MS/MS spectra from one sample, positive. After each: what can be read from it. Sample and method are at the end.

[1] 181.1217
strong (>30%): 45.033 [C2H5O+] 89.059 111.968 121.101 [C9H13+ (C2H4O2 lost)] 123.080 [C8H11O+ (C3H6O lost)] 154.009 163.111 [C11H15O+ (H2O lost)] 181.122 [precursor]
medium (5-30%): 43.018 [C2H3O+] 93.070 [C7H9+ (C4H8O2 lost)] 95.049 [C6H7O+ (C5H10O lost)] 107.070 107.085 [C8H11+ (C3H6O2 lost)] 135.080 [C9H11O+ (C2H6O lost)] 135.117 [C10H15+ (CH2O2 lost)] 139.963 153.138 163.075
Call: Likely formula C11H16O2 ([M+H]+, ion C11H17O2+). Estimated probability 0.79. RT = 9.5 min

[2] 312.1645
strong (>30%): 73.028 [C3H5O2+] 89.059 [C4H9O2+] 133.085 [C6H13O3+] 239.148 [C10H23O6+ (C2H3NO2 lost)]
medium (5-30%): 59.049 [C3H7O+] 70.065 72.081 81.070 [C6H9+] 84.044 91.054 [C7H7+] 116.070 149.023 [C8H5O3+] 177.112 [C8H17O4+]
weak (<5%): 86.096 98.984 109.101 [C8H13+] 151.096 [C6H15O4+] 191.143
Call: Likely formula C12H22O8 ([M+NH4]+, ion C12H26NO8+). Estimated probability 0.75. RT = 9.5 min.
Ranked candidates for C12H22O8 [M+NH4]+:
  O=COCCOCCOCCOCCOCCOC=O (in silico), p=0.14
  O=C(O)CCOCCOCCOCCOCCC(=O)O, p=0.07
  something else, p=0.79

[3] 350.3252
strong (>30%): 87.044 [C4H7O2+] 89.059 101.059 [C5H9O2+] 151.096 [C6H15O4+] 227.200
medium (5-30%): 57.070 [C4H9+] 59.049 [C3H7O+] 70.065 71.085 [C5H11+] 85.101 [C6H13+] 86.096 116.070 120.080 133.086 199.169 228.203 321.109 325.112
Call: Likely formula C19H40O4 ([M+NH4]+, ion C19H44NO4+). Class: Organooxygen compounds. Estimated probability 0.87. RT = 9.5 min.
Ranked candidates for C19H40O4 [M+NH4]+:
  2-[2-(2-tridecoxyethoxy)ethoxy]ethanol, CCCCCCCCCCCCCOCCOCCOCCO, p=0.45
  2-[2-[2-(11-methyldodecoxy)ethoxy]ethoxy]ethanol, CC(C)CCCCCCCCCCOCCOCCOCCO, p=0.05
  something else, p=0.50

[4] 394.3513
strong (>30%): 70.065 87.044 [C4H7O2+] 89.059 195.122 [C8H19O5+] 227.200
medium (5-30%): 57.070 [C4H9+] 59.049 [C3H7O+] 71.085 [C5H11+] 72.081 74.096 85.101 [C6H13+] 86.096 116.070 120.080 133.086 177.112 199.169 [C12H23O2+] 228.203
Call: Tentative composition C21H48NO5+. Estimated probability 0.84. RT = 9.5 min

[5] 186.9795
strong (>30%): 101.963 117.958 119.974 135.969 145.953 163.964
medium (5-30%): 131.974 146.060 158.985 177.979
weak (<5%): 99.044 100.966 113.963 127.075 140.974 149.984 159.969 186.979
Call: Reads as inorganic or metal-containing ion. Estimated probability 0.80. RT = 9.5 min

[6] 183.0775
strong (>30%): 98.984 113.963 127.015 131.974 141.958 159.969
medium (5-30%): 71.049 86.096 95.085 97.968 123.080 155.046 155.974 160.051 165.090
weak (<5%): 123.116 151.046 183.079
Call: Tentative composition C6H16O4P+. Some main peaks are unassigned, so the spectrum may be mixed. RT = 9.5 min

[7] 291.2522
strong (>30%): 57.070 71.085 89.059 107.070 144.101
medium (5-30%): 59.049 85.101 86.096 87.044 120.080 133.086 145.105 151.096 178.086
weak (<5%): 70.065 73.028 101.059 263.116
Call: Low-mass fragments fit 151.096 C6H15O4+, 133.086 C6H13O3+, 120.080 C8H10N+, 107.070 C4H11O3+, 89.059 C4H9O2+, 87.044 C4H7O2+, 86.096 C5H12N+, 85.101 C6H13+, 71.085 C5H11+, 59.049 C3H7O+, 57.070 C4H9+. RT = 9.5 min

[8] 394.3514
strong (>30%): 59.049 [C3H7O+] 70.065 87.044 [C4H7O2+] 89.059 195.122 [C8H19O5+] 227.200
medium (5-30%): 57.070 [C4H9+] 71.085 [C5H11+] 72.081 74.096 85.101 [C6H13+] 86.096 116.070 120.080 133.086 199.169 [C12H23O2+] 321.110 349.294 [C19H41O5+ (C2H7N lost)]
Call: Tentative composition C21H48NO5+. Estimated probability 0.84. RT = 9.5 min

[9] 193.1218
strong (>30%): 46.065 59.049 [C3H7O+] 193.122 [precursor]
medium (5-30%): 57.033 [C3H5O+] 57.070 [C4H9+] 73.028 [C3H5O2+] 87.044 [C4H7O2+] 93.069 [C7H9+] 107.085 [C8H11+ (C4H6O2 lost)] 119.085 [C9H11+ (C3H6O2 lost)] 133.101 [C10H13+ (C2H4O2 lost)] 135.116 [C10H15+ (C2H2O2 lost)] 137.059 [C8H9O2+ (C4H8 lost)] 147.116 [C11H15+ (CH2O2 lost)] 160.051 167.055 175.111 [C12H15O+ (H2O lost)] 175.148
Call: Likely formula C12H16O2 ([M+H]+, ion C12H17O2+). Estimated probability 0.86. RT = 9.5 min

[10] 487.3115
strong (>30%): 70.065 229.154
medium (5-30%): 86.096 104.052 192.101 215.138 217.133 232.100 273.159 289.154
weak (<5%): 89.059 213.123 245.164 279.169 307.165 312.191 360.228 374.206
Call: Low-mass fragments fit 86.096 C5H12N+, 70.065 C4H8N+. RT = 9.5 min

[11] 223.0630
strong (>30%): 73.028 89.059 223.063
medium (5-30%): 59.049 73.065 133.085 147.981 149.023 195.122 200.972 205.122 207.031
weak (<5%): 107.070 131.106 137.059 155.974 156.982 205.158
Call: Low-mass fragments fit 133.085 C6H13O3+, 89.059 C4H9O2+, 73.065 C4H9O+, 73.028 C3H5O2+, 59.049 C3H7O+. RT = 9.6 min

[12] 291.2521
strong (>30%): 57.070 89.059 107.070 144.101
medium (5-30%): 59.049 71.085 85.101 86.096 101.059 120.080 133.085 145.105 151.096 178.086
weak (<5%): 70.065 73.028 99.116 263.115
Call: Low-mass fragments fit 151.096 C6H15O4+, 133.085 C6H13O3+, 120.080 C8H10N+, 107.070 C4H11O3+, 89.059 C4H9O2+, 86.096 C5H12N+, 85.101 C6H13+, 71.085 C5H11+, 59.049 C3H7O+, 57.070 C4H9+. RT = 9.6 min

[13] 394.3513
strong (>30%): 70.065 87.044 [C4H7O2+] 89.059 133.086 195.122 [C8H19O5+] 227.200
medium (5-30%): 57.070 [C4H9+] 59.049 [C3H7O+] 71.085 [C5H11+] 72.081 74.096 85.101 [C6H13+] 86.096 116.070 120.080 199.169 [C12H23O2+] 228.203 321.109
Call: Tentative composition C21H48NO5+. Estimated probability 0.84. RT = 9.6 min

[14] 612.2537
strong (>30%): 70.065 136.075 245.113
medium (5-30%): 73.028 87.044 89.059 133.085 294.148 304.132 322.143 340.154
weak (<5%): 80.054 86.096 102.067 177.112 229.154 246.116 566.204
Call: Low-mass fragments fit 136.075 C8H10NO+, 133.085 C6H13O3+, 89.059 C4H9O2+, 87.044 C4H7O2+, 73.028 C3H5O2+, 70.065 C4H8N+. RT = 9.6 min

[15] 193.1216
strong (>30%): 46.065 59.049 [C3H7O+] 193.122 [precursor]
medium (5-30%): 57.033 [C3H5O+] 57.070 [C4H9+] 73.028 [C3H5O2+] 87.044 [C4H7O2+] 105.070 [C8H9+ (C4H8O2 lost)] 107.085 [C8H11+ (C4H6O2 lost)] 119.085 [C9H11+ (C3H6O2 lost)] 133.101 [C10H13+ (C2H4O2 lost)] 135.080 [C9H11O+ (C3H6O lost)] 135.116 [C10H15+ (C2H2O2 lost)] 147.117 [C11H15+ (CH2O2 lost)] 160.051 167.055 175.111 [C12H15O+ (H2O lost)] 175.148
Call: Likely formula C12H16O2 ([M+H]+, ion C12H17O2+). Estimated probability 0.86. RT = 9.6 min

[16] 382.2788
strong (>30%): 87.044 [C4H7O2+]
medium (5-30%): 59.049 [C3H7O+] 70.065 86.096 89.059 [C4H9O2+] 101.059 [C5H9O2+] 117.091 [C6H13O2+] 171.138 [C10H19O2+]
weak (<5%): 57.070 72.081 73.028 74.096 90.063 115.075 116.070 133.086 [C6H13O3+] 244.164 355.123
Call: Likely formula C18H36O7 ([M+NH4]+, ion C18H40NO7+). Estimated probability 0.87. RT = 9.6 min

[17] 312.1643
strong (>30%): 73.028 [C3H5O2+] 89.059 [C4H9O2+] 133.085 [C6H13O3+] 239.148 [C10H23O6+ (C2H3NO2 lost)]
medium (5-30%): 59.049 [C3H7O+] 69.070 [C5H9+] 70.065 72.081 84.044 86.096 91.054 [C7H7+] 177.111 [C8H17O4+]
weak (<5%): 57.070 [C4H9+] 98.984 116.070 149.023 [C8H5O3+] 151.096 [C6H15O4+] 191.143
Call: Likely formula C12H22O8 ([M+NH4]+, ion C12H26NO8+). Estimated probability 0.75. RT = 9.6 min.
Ranked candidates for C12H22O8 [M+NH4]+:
  O=COCCOCCOCCOCCOCCOC=O (in silico), p=0.14
  O=C(O)CCOCCOCCOCCOCCC(=O)O, p=0.07
  something else, p=0.79

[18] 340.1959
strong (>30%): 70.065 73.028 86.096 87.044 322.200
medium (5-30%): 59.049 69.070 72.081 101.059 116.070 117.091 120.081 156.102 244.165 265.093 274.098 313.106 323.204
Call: Low-mass fragments fit 120.081 C8H10N+, 117.091 C6H13O2+, 116.070 C5H10NO2+, 101.059 C5H9O2+, 87.044 C4H7O2+, 86.096 C5H12N+, 73.028 C3H5O2+, 72.081 C4H10N+, 70.065 C4H8N+, 69.070 C5H9+, 59.049 C3H7O+. Formula candidates: C14H30NO8+ (score 0.08, explains 67%). RT = 9.6 min

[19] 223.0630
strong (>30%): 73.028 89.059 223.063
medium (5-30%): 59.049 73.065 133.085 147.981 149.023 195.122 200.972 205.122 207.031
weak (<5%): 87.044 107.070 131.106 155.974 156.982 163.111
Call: Low-mass fragments fit 133.085 C6H13O3+, 89.059 C4H9O2+, 73.065 C4H9O+, 73.028 C3H5O2+, 59.049 C3H7O+. RT = 9.6 min

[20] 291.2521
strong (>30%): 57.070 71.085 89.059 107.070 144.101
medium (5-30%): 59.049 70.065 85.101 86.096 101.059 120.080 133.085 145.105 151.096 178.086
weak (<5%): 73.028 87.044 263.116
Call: Low-mass fragments fit 151.096 C6H15O4+, 133.085 C6H13O3+, 120.080 C8H10N+, 107.070 C4H11O3+, 89.059 C4H9O2+, 86.096 C5H12N+, 85.101 C6H13+, 71.085 C5H11+, 70.065 C4H8N+, 59.049 C3H7O+, 57.070 C4H9+. RT = 9.6 min

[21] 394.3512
strong (>30%): 59.049 [C3H7O+] 70.065 87.044 [C4H7O2+] 89.059 133.085 195.122 [C8H19O5+] 227.200
medium (5-30%): 57.070 [C4H9+] 71.085 [C5H11+] 72.081 74.096 85.101 [C6H13+] 86.096 116.070 199.169 [C12H23O2+] 228.203 321.109 349.293 [C19H41O5+ (C2H7N lost)]
Call: Tentative composition C21H48NO5+. Estimated probability 0.84. RT = 9.6 min

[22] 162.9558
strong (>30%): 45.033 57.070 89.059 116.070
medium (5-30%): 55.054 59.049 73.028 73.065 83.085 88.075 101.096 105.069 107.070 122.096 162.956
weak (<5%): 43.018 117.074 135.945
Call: Unknown. RT = 9.6 min

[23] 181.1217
strong (>30%): 45.033 [C2H5O+] 95.049 [C6H7O+ (C5H10O lost)] 107.070 111.968 121.101 [C9H13+ (C2H4O2 lost)] 123.080 [C8H11O+ (C3H6O lost)] 154.009 163.111 [C11H15O+ (H2O lost)] 181.122 [precursor]
medium (5-30%): 89.059 93.070 [C7H9+ (C4H8O2 lost)] 107.085 [C8H11+ (C3H6O2 lost)] 135.080 [C9H11O+ (C2H6O lost)] 135.116 [C10H15+ (CH2O2 lost)] 139.963 153.138 158.972 163.075
Call: Likely formula C11H16O2 ([M+H]+, ion C11H17O2+). Estimated probability 0.80. RT = 9.6 min

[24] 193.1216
strong (>30%): 46.065 59.049 [C3H7O+] 193.122 [precursor]
medium (5-30%): 57.033 [C3H5O+] 57.070 [C4H9+] 73.028 [C3H5O2+] 87.044 [C4H7O2+] 105.069 [C8H9+ (C4H8O2 lost)] 107.085 [C8H11+ (C4H6O2 lost)] 109.101 [C8H13+ (C4H4O2 lost)] 119.085 [C9H11+ (C3H6O2 lost)] 133.101 [C10H13+ (C2H4O2 lost)] 135.116 [C10H15+ (C2H2O2 lost)] 147.116 [C11H15+ (CH2O2 lost)] 160.052 167.055 175.111 [C12H15O+ (H2O lost)] 175.148
Call: Likely formula C12H16O2 ([M+H]+, ion C12H17O2+). Estimated probability 0.86. RT = 9.6 min

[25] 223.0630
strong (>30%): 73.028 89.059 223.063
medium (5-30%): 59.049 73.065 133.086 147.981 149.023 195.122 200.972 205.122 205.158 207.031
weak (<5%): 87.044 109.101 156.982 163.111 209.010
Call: Low-mass fragments fit 133.086 C6H13O3+, 89.059 C4H9O2+, 73.065 C4H9O+, 73.028 C3H5O2+, 59.049 C3H7O+. RT = 9.6 min

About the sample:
Organism or sample type: Archangium primigenium
MS platform: Orbitrap Fusion
Sample: method: Orbitrap Fusion
Project: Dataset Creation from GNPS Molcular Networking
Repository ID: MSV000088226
